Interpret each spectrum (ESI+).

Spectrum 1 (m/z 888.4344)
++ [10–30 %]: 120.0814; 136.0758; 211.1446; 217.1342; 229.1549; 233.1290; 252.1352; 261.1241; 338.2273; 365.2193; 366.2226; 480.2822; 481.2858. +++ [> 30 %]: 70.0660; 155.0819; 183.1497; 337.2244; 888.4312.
By mass alone: 155.0819 C7H11N2O2+, 136.0758 C8H10NO+, 120.0814 C8H10N+. No formula scored well. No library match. Retention 9.9 min.

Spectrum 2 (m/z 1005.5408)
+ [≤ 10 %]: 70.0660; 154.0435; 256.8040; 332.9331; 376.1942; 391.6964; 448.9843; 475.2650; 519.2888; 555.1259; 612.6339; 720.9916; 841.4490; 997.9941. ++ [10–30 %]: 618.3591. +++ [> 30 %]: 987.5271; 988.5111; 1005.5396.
Ion formula probably C48H74N10NaO12+. This ion alone may not settle the call. Retention 9.9 min.

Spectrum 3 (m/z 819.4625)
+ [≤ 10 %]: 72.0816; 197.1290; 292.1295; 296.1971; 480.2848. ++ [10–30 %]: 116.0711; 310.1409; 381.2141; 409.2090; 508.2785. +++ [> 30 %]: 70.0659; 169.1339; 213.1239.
By mass alone: 169.1339 C9H17N2O+, 116.0711 C5H10NO2+. No formula scored well. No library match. Retention 9.3 min.

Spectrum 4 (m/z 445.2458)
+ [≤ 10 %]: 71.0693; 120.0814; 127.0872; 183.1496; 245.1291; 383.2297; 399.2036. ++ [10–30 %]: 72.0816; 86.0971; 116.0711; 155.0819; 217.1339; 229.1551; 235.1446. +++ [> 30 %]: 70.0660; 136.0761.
Ion formula probably C23H33N4O5+. May be an in-source fragment. Retention 10.0 min.
Peaks:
70.0660 C4H8N+
72.0816 C4H10N+
86.0971 C5H12N+
116.0711 C5H10NO2+
120.0814 C8H10N+
127.0872 C6H11N2O+
136.0761 C8H10NO+
155.0819 C7H11N2O2+
183.1496 C10H19N2O+
217.1339 C13H17N2O+
229.1551 C11H21N2O3+
235.1446 C13H19N2O2+
245.1291 C14H17N2O2+
399.2036 C21H27N4O4+

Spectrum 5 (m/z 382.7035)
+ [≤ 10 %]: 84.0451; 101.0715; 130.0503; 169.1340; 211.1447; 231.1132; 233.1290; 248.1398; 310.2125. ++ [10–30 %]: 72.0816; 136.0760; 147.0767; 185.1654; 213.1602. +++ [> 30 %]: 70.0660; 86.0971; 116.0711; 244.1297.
By mass alone: 169.1340 C9H17N2O+, 147.0767 C5H11N2O3+, 136.0760 C8H10NO+, 130.0503 C5H8NO3+, 116.0711 C5H10NO2+, 101.0715 C4H9N2O+, 86.0971 C5H12N+, 84.0451 C4H6NO+. No formula scored well. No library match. Retention 9.4 min.

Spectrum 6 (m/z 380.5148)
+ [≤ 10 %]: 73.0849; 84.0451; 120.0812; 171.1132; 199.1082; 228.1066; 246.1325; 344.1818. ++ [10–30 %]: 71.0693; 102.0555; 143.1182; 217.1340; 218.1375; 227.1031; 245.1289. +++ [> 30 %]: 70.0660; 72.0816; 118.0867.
By mass alone: 171.1132 C8H15N2O2+, 143.1182 C7H15N2O+, 120.0812 C8H10N+, 118.0867 C5H12NO2+, 102.0555 C4H8NO2+, 84.0451 C4H6NO+. No formula scored well. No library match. Retention 9.7 min.

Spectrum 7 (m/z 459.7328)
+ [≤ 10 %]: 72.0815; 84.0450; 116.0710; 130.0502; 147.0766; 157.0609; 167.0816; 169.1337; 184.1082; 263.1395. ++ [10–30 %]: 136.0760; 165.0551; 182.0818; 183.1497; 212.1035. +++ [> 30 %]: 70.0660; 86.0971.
By mass alone: 167.0816 C8H11N2O2+, 136.0760 C8H10NO+, 116.0710 C5H10NO2+, 86.0971 C5H12N+, 72.0815 C4H10N+. No formula scored well. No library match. Retention 9.1 min.

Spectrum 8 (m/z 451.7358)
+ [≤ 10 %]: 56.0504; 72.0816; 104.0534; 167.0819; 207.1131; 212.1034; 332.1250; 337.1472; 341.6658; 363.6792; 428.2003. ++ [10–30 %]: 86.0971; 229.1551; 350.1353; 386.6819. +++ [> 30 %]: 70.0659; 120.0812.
By mass alone: 167.0819 C8H11N2O2+, 120.0812 C8H10N+, 86.0971 C5H12N+. No formula scored well. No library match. Retention 9.7 min.

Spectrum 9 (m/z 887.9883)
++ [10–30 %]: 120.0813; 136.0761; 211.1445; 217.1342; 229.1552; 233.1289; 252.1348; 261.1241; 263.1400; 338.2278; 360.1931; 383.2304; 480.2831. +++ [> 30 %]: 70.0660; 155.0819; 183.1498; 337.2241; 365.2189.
By mass alone: 155.0819 C7H11N2O2+, 136.0761 C8H10NO+, 120.0813 C8H10N+. No formula scored well. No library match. Retention 10.0 min.

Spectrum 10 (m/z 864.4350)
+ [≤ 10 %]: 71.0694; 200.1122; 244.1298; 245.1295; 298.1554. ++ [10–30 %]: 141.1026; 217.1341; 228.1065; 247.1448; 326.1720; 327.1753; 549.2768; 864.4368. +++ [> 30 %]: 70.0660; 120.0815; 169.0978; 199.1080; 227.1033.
By mass alone: 169.0978 C8H13N2O2+, 141.1026 C7H13N2O+, 120.0815 C8H10N+. No formula scored well. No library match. Retention 9.8 min.

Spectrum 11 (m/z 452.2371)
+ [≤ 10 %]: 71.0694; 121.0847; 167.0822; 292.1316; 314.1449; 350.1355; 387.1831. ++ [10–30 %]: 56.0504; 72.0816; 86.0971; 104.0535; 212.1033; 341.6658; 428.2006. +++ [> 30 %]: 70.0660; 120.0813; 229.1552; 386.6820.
By mass alone: 167.0822 C8H11N2O2+, 120.0813 C8H10N+, 86.0971 C5H12N+. No formula scored well. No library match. Retention 9.7 min.

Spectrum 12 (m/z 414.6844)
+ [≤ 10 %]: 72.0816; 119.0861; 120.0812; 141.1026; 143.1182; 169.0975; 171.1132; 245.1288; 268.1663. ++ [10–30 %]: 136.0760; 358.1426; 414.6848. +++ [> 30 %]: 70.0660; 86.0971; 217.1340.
By mass alone: 171.1132 C8H15N2O2+, 143.1182 C7H15N2O+, 136.0760 C8H10NO+, 120.0812 C8H10N+, 86.0971 C5H12N+. No formula scored well. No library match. Retention 9.6 min.

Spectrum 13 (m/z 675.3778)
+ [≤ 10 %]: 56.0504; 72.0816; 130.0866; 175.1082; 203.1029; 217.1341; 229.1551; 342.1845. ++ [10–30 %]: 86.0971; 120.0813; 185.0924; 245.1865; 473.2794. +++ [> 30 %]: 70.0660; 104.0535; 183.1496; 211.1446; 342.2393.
Ion formula probably C30H55N6O9S+. Retention 9.7 min.
Peaks:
56.0504 C3H6N+
70.0660 C4H8N+
72.0816 C4H10N+
86.0971 C5H12N+
104.0535 C4H10NS+
120.0813 C8H10N+
130.0866 C6H12NO2+
175.1082 C7H15N2O3+
183.1496 C10H19N2O+
185.0924 C8H13N2O3+
203.1029 C8H15N2O4+
211.1446 C11H19N2O2+
217.1341 C13H17N2O+
229.1551 C11H21N2O3+
245.1865 C12H25N2O3+
342.2393 C17H32N3O4+
473.2794 C21H45O9S+

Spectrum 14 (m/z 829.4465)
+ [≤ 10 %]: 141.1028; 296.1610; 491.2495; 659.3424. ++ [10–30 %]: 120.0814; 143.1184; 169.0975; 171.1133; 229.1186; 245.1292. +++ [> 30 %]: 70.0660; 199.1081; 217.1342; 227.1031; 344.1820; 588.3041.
Ion formula probably C40H61N8O11+. Retention 9.7 min.
Peaks:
70.0660 C4H8N+
120.0814 C8H10N+
141.1028 C7H13N2O+
143.1184 C7H15N2O+
169.0975 C8H13N2O2+
171.1133 C8H15N2O2+
199.1081 C9H15N2O3+
217.1342 C13H17N2O+
227.1031 C10H15N2O4+
229.1186 C10H17N2O4+
245.1292 C14H17N2O2+
296.1610 C14H22N3O4+
344.1820 C15H26N3O6+
491.2495 C23H39O11+
588.3041 C29H42N5O8+
659.3424 C32H47N6O9+

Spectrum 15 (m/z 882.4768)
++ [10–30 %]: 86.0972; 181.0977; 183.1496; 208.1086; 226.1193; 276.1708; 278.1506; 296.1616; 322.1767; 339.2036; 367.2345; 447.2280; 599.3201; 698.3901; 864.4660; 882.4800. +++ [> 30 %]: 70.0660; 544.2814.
Ion formula probably C40H68N9O11S+. This ion alone may not settle the call. Retention 9.3 min.
Peaks:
70.0660 C4H8N+
86.0972 C5H12N+
183.1496 C10H19N2O+
276.1708 C15H22N3O2+
278.1506 C14H20N3O3+
322.1767 C16H24N3O4+
339.2036 C16H27N4O4+
864.4660 C40H66N9O10S+
882.4800 C40H68N9O11S+ (precursor)

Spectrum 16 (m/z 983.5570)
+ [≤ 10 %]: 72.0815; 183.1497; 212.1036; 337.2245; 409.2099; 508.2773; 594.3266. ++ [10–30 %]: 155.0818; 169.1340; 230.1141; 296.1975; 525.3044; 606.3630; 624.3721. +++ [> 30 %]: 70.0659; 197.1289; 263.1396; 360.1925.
C48H75N10O12+; most likely C48H74N10O12 as [M+H]+. No structure assigned. Retention 9.2 min.
Peaks:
70.0659 C4H8N+
72.0815 C4H10N+
155.0818 C7H11N2O2+
169.1340 C9H17N2O+
183.1497 C10H19N2O+
197.1289 C10H17N2O2+
212.1036 C9H14N3O3+
230.1141 C9H16N3O4+
263.1396 C14H19N2O3+
296.1975 C15H26N3O3+
337.2245 C17H29N4O3+
360.1925 C19H26N3O4+

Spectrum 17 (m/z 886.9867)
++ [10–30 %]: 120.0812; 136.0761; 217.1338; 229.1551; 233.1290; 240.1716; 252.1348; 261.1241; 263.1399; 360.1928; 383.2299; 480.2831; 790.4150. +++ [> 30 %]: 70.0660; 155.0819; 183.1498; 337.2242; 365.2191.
By mass alone: 155.0819 C7H11N2O2+, 136.0761 C8H10NO+, 120.0812 C8H10N+. No formula scored well. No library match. Retention 9.9 min.

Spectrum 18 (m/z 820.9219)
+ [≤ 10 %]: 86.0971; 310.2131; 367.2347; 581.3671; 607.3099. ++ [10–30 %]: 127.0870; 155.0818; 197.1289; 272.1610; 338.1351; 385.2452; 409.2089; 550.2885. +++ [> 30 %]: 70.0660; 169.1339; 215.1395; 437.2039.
By mass alone: 169.1339 C9H17N2O+, 155.0818 C7H11N2O2+, 127.0870 C6H11N2O+, 86.0971 C5H12N+. No formula scored well. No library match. Retention 10.0 min.

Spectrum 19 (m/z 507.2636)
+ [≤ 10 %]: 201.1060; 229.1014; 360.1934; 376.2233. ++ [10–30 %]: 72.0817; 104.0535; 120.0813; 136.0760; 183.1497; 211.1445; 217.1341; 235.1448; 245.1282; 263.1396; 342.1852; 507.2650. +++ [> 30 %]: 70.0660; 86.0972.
C25H39N4O5S+; most likely C25H38N4O5S as [M+H]+. No structure assigned. Retention 9.2 min.
Peaks:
70.0660 C4H8N+
72.0817 C4H10N+
86.0972 C5H12N+
104.0535 C4H10NS+
120.0813 C8H10N+
136.0760 C8H10NO+
183.1497 C10H19N2O+
201.1060 C9H17N2OS+
211.1445 C11H19N2O2+
217.1341 C13H17N2O+
235.1448 C13H19N2O2+
263.1396 C14H19N2O3+
360.1934 C19H26N3O4+
507.2650 C25H39N4O5S+ (precursor)
Candidates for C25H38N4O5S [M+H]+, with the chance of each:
CCC(C)C(NC(=O)C1CCCN1C(=O)C(N)CCSC)C(=O)NC(Cc1ccccc1)C(=O)O (in silico) (0.15)
none of these (0.85)

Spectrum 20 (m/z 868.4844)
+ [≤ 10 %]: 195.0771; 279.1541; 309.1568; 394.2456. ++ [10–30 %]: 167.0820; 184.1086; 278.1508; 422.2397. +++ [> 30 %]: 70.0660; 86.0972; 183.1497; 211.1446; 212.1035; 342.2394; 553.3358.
By mass alone: 167.0820 C8H11N2O2+, 86.0972 C5H12N+. No formula scored well. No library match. Retention 10.0 min.

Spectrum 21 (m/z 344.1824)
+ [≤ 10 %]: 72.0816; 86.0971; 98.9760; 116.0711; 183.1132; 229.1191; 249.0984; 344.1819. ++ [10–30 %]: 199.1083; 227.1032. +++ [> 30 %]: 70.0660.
[M+H]+ of C15H25N3O6; a weak lead is Pro-Glu-Val, CC(C)C(NC(=O)C(CCC(=O)O)NC(=O)C1CCCN1)C(=O)O or something close to it. Retention 9.1 min.
Peaks:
70.0660 C4H8N+
72.0816 C4H10N+
86.0971 C5H12N+
116.0711 C5H10NO2+
183.1132 C9H15N2O2+
199.1083 C9H15N2O3+
227.1032 C10H15N2O4+
229.1191 C10H17N2O4+
344.1819 C15H26N3O6+ (precursor)
Candidates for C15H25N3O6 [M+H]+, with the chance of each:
Pro-Glu-Val, CC(C)C(NC(=O)C(CCC(=O)O)NC(=O)C1CCCN1)C(=O)O (0.22)
none of these (0.78)

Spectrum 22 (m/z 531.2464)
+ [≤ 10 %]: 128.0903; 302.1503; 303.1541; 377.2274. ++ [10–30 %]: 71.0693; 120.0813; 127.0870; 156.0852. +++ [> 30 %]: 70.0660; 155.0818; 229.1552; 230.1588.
By mass alone: 155.0818 C7H11N2O2+, 127.0870 C6H11N2O+, 120.0813 C8H10N+. No formula scored well. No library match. Retention 9.4 min.

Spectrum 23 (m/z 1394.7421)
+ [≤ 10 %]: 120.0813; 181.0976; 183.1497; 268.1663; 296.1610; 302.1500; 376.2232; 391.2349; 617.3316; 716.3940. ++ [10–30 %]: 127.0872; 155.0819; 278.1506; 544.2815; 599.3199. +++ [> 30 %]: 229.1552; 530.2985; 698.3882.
By mass alone: 155.0819 C7H11N2O2+, 127.0872 C6H11N2O+, 120.0813 C8H10N+. No formula scored well. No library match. Retention 9.4 min.

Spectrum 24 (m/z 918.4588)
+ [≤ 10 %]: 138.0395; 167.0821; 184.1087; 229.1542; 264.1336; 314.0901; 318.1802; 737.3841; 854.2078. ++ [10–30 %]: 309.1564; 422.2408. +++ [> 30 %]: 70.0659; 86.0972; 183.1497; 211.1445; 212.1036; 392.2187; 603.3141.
By mass alone: 167.0821 C8H11N2O2+, 86.0972 C5H12N+. No formula scored well. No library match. Retention 9.1 min.

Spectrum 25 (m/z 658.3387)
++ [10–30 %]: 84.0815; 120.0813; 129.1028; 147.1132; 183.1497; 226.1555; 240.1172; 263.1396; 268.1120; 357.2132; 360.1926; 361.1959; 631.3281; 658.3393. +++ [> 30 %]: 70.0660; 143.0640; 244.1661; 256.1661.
C32H48N7O6S+; most likely C32H47N7O6S as [M+H]+. No structure assigned. Retention 9.0 min.
Peaks:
70.0660 C4H8N+
84.0815 C5H10N+
120.0813 C8H10N+
129.1028 C6H13N2O+
143.0640 C6H11N2S+
147.1132 C6H15N2O2+
183.1497 C10H19N2O+
226.1555 C11H20N3O2+
240.1172 C11H18N3OS+
244.1661 C11H22N3O3+
256.1661 C12H22N3O3+
263.1396 C14H19N2O3+
268.1120 C12H18N3O2S+
631.3281 C31H47N6O6S+
658.3393 C32H48N7O6S+ (precursor)

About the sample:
Species: Pseudomonas vranovensis
MS platform: Q Exactive
Preparation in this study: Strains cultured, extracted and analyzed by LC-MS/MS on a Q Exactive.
Strain: T-26
Title: Tiny Earth JGI strains Batch 1
